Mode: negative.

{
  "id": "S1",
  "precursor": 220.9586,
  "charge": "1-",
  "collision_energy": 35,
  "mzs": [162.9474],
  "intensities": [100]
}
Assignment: Ion formula C8H5Cl2O3-; adduct and structure open. The selected precursor is its M+2 isotope peak. It comes off at 38.9 min.

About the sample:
Listed for the study as a whole: Jatropha curcas, blank sample
Acquired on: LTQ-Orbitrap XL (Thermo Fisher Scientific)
Run details: organism: Jatropha curcas; tissue: fruit; dev stage: stage 2; isolate: KDRI2022_SE15_JC0002
Study: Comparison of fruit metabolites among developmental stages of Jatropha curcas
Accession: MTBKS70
